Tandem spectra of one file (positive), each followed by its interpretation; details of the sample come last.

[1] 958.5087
213.0868|100 <C9H13N2O4+>, 201.1233|45 <C9H17N2O3+>
173.1285|43 <C8H17N2O2+>, 326.1706|41 <C15H24N3O5+>
86.0964|33 <C5H12N+>, 385.1713|30
443.2495|20, 70.0652|19 <C4H8N+>
231.1702|18 <C11H23N2O3+>, 316.1501|17 <C13H22N3O6+>
Result: Best ion formula, uncertain: C42H72N9O16+. Confidence 0.78. RT 3.8 min.

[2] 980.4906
665.3473|100, 980.4915|75 <C42H71N9NaO16+ precursor>
750.3269|62, 566.2806|42
881.4207|36 <C37H62N8NaO15+ (C5H9NO lost)>, 641.3134|35
678.3418|30, 435.1855|27
768.3391|15, 453.1960|13
Result: Best ion formula, uncertain: C42H71N9NaO16+. Confidence 0.61. RT 3.8 min.

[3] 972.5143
301.1294|100 <C15H17N4O3+>, 86.0964|73 <C5H12N+>
215.1389|72 <C10H19N2O3+>, 159.0918|71 <C10H11N2+>
246.1083|63 <C9H16N3O5+>, 273.1350|62 <C14H17N4O2+>
400.1972|51, 456.2105|51 <C20H26N9O4+>
228.1338|48 <C10H18N3O3+>, 228.0978|44 <C9H14N3O4+>
Result: Best ion formula, uncertain: C45H70N11O13+. Confidence 0.59. RT 3.8 min.

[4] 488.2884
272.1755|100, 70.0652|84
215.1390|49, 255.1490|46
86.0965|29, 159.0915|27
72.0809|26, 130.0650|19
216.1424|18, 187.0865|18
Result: Low-mass fragments fit 159.0915 C10H11N2+, 130.0650 C9H8N+, 86.0965 C5H12N+, 72.0809 C4H10N+, 70.0652 C4H8N+. Formula candidates: C28H39N3NaO3+ (score 0.09, explains 89%). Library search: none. RT 3.8 min.

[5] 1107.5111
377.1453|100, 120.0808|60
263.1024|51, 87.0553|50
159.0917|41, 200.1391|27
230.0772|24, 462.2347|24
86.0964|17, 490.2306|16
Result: Low-mass fragments fit 159.0917 C10H11N2+, 120.0808 C8H10N+, 87.0553 C3H7N2O+, 86.0964 C5H12N+. Formula: undetermined. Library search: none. RT 3.8 min.

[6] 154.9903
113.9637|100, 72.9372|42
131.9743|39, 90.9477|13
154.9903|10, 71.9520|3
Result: Reads as inorganic or metal-containing ion. Confidence 0.80. RT 3.8 min.

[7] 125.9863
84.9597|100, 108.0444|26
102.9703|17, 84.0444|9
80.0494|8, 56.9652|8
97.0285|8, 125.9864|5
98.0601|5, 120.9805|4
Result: Likely calcium adduct ion: CaC3H4NO2+. Confidence 0.65. RT 3.9 min.

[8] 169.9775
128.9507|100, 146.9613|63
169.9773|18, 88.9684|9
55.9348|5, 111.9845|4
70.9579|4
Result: Reads as inorganic or metal-containing ion. Confidence 0.80. RT 3.9 min.

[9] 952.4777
70.0653|100 <C4H8N+>, 360.1552|100 <C18H22N3O5+>
417.1767|99, 217.1335|67 <C13H17N2O+>
502.2659|60, 245.1284|43 <C14H17N2O2+>
530.2612|24, 86.0965|22 <C5H12N+>
136.0757|18 <C8H10NO+>, 286.1399|17 <C12H20N3O5+>
Result: Ion C46H66N9O13+, likely [M+H]+ of C46H65N9O13; structure open. Confidence 0.86. RT 3.9 min.

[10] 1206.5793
377.1454|100, 120.0808|55 <C8H10N+>
159.0917|43 <C10H11N2+>, 263.1025|41 <C13H15N2O4+>
87.0554|38 <C3H7N2O+>, 301.1138|31
200.1395|27 <C9H18N3O2+>, 462.2342|24
230.0771|24 <C8H12N3O5+>, 490.2297|21
Result: Best ion formula, uncertain: C56H80N13O17+. Confidence 0.68. RT 4.0 min.

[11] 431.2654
272.1755|100 <C16H22N3O+ (C7H13NO3 lost)>, 255.1490|67 <C16H19N2O+ (C7H16N2O3 lost)>
159.0917|59 <C10H11N2+>, 187.0865|36 <C11H11N2O+>
200.1433|32 <C14H18N+>, 170.0600|31 <C11H8NO+>
130.0651|24 <C9H8N+>, 86.0964|23 <C5H12N+>
227.1541|23 <C15H19N2+>, 141.1022|10 <C7H13N2O+>
Result: [M+H]+ of C23H34N4O4; a weak lead is CCC(C)C(NC(=O)C(N)Cc1c[nH]c2ccccc12)C(=O)NC(CC(C)C)C(=O)O or something close to it. Confidence 0.53. RT 4.0 min.
Possible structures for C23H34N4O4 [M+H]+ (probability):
  CCC(C)C(NC(=O)C(N)Cc1c[nH]c2ccccc12)C(=O)NC(CC(C)C)C(=O)O 13%
  CCC(C)C(NC(=O)C(CC(C)C)NC(=O)C(N)Cc1c[nH]c2ccccc12)C(=O)O 11%
  CCC(C)C(NC(=O)C(NC(=O)C(N)Cc1c[nH]c2ccccc12)C(C)CC)C(=O)O 9%
  CC(C)CC(NC(=O)C(CC(C)C)NC(=O)C(N)Cc1c[nH]c2ccccc12)C(=O)O 9%
  something else 58%

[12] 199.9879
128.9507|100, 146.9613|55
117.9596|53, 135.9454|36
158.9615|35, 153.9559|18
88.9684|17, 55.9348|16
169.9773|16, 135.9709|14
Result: Reads as inorganic or metal-containing ion. Confidence 0.80. RT 4.0 min.

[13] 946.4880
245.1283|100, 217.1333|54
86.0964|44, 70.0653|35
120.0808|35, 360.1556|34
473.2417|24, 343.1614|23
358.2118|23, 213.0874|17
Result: Low-mass fragments fit 120.0808 C8H10N+, 86.0964 C5H12N+, 70.0653 C4H8N+. Formula: undetermined. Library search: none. RT 4.0 min.

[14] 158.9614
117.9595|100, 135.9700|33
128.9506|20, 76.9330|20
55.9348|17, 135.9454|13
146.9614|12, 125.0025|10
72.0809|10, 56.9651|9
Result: Reads as inorganic or metal-containing ion. Confidence 0.80. RT 4.0 min.

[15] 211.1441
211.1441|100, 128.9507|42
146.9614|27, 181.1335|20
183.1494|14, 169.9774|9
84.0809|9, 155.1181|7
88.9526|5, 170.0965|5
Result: Ion formula C11H19N2O2+; adduct and structure open. This ion alone may not settle the call. RT 4.0 min.

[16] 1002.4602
223.1075|100, 120.0808|99 <C8H10N+>
86.0965|86 <C5H12N+>, 320.1248|73
291.1699|73 <C16H23N2O3+>, 136.0758|67 <C8H10NO+>
251.1021|63 <C12H15N2O4+>, 319.1655|63
286.1398|45, 263.1027|37
Result: Best ion formula, uncertain: C46H68N9O14S+. Confidence 0.59. RT 4.1 min.

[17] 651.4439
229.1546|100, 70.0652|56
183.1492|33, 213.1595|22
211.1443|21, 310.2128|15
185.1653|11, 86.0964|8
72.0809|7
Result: Low-mass fragments fit 86.0964 C5H12N+, 72.0809 C4H10N+, 70.0652 C4H8N+. Formula: undetermined. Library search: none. RT 4.1 min.

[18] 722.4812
381.2490|100, 229.1546|65 <C11H21N2O3+>
268.1653|64 <C13H22N3O3+>, 353.2545|59
70.0653|57 <C4H8N+>, 211.1439|56 <C11H19N2O2+>
183.1495|55 <C10H19N2O+>, 86.0965|42 <C5H12N+>
466.3372|36, 306.2186|10
Result: Best ion formula, uncertain: C36H64N7O8+. Confidence 0.57. RT 4.2 min.
Possible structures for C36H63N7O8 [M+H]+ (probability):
  CCC(C)C(NC(=O)C(CC(C)C)NC(=O)C1CCCN1C(=O)C(CC(C)C)NC(=O)C1CCCN1C(=O)C(NC(=O)CN)C(C)CC)C(=O)O 30%
  something else 70%

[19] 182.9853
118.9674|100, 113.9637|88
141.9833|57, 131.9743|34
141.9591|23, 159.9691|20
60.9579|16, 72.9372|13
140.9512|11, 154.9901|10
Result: Reads as inorganic or metal-containing ion. Confidence 0.80. RT 4.2 min.

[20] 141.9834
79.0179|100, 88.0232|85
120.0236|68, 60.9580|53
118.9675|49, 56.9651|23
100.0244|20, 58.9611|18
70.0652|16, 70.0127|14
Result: Low-mass fragments fit 79.0179 C5H3O+. Formula: undetermined. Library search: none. RT 4.3 min.

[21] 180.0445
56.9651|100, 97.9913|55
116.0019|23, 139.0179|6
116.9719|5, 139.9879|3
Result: Likely calcium adduct ion: CaC6H10N3O+. Confidence 0.94. RT 4.3 min.

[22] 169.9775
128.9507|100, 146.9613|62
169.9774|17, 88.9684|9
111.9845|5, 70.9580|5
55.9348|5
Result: Reads as inorganic or metal-containing ion. Confidence 0.80. RT 4.3 min.

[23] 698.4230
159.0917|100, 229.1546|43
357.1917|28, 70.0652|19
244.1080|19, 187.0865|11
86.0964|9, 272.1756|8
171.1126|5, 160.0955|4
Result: Low-mass fragments fit 171.1126 C8H15N2O2+, 159.0917 C10H11N2+, 86.0964 C5H12N+, 70.0652 C4H8N+. Formula candidates: C35H60N3O11+ (score 0.26, explains 94%). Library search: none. RT 4.3 min.

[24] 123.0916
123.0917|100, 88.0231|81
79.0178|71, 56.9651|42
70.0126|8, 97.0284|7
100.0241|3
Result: Best ion formula, uncertain: C7H11N2+. This spectrum alone may not be enough to confirm it. Some main peaks are unassigned, so the spectrum may be mixed. RT 4.3 min.

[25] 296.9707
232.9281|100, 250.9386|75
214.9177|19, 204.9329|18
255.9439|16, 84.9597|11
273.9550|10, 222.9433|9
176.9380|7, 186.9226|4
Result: Reads as inorganic or metal-containing ion. Confidence 0.80. RT 4.3 min.

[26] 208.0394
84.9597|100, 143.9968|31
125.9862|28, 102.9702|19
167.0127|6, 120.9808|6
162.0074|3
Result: Likely calcium adduct ion: CaC7H10N3O2+. Confidence 0.80. RT 4.4 min.

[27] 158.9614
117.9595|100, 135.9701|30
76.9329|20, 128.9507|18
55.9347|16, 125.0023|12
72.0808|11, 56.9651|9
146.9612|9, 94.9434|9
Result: Reads as inorganic or metal-containing ion. Confidence 0.80. RT 4.4 min.

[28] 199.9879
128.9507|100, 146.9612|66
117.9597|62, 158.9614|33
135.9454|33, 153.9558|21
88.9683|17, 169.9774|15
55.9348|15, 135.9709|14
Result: Reads as inorganic or metal-containing ion. Confidence 0.80. RT 4.4 min.

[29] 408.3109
355.2627|100 <C24H35O2+ (2 H2O + NH3 lost)>, 408.3105|20 <C24H42NO4+ precursor>
372.2897|11 <C24H38NO2+ (2 H2O lost)>, 245.1537|9
356.2654|9, 337.2516|8 <C24H33O+ (H9NO3 lost)>
319.2407|6, 199.1487|5 <C15H19+>
Result: [M+NH4]+ of C24H38O4; a weak lead is 7alpha-hydroxy-3-oxo-5beta-cholan-24-oate, CC(CCC(=O)O)C1CCC2C3C(O)CC4CC(=O)CCC4(C)C3CCC12C or something close to it. Confidence 0.66. RT 4.4 min.
Possible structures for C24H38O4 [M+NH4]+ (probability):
  Apocholic acid, CC(CCC(=O)O)C1CCC2=C3CCC4CC(O)CCC4(C)C3CC(O)C21C 30%
  7alpha-hydroxy-3-oxo-5beta-cholan-24-oate, CC(CCC(=O)O)C1CCC2C3C(O)CC4CC(=O)CCC4(C)C3CCC12C 12%
  something else 58%

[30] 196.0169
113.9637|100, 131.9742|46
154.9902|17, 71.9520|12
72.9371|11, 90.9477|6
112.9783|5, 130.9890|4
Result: Reads as inorganic or metal-containing ion. Confidence 0.80. RT 4.4 min.

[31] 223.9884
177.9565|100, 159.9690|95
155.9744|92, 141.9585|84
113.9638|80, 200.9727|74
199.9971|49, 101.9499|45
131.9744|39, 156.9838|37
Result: Reads as inorganic or metal-containing ion. Confidence 0.80. RT 4.4 min.

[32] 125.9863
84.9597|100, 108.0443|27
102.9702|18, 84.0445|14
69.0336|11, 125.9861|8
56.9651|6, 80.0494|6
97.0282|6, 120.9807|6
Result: Likely calcium adduct ion: CaC3H4NO2+. Confidence 0.65. RT 4.5 min.

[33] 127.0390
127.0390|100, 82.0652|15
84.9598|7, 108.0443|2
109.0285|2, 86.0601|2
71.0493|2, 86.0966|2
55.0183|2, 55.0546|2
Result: Mass differences fit H2O to 109.0285. Low-mass fragments fit 109.0285 C6H5O2+, 71.0493 C4H7O+, 55.0546 C4H7+, 55.0183 C3H3O+. Formula: undetermined. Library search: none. RT 4.5 min.

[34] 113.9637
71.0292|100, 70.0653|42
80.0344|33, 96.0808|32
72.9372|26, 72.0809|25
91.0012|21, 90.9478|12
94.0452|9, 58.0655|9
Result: Formula: undetermined. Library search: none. RT 4.5 min.

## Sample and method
Species named by the depositors: Mammalia
Mass spectrometer: Q Exactive
Preparation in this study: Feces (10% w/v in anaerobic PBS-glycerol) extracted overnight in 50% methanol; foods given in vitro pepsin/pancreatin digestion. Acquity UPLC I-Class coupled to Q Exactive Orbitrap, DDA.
Sample metadata: material: in vitro digested food; method: LC-MS/MS, Q Exactive, DDA; extract: 50% methanol
Dataset: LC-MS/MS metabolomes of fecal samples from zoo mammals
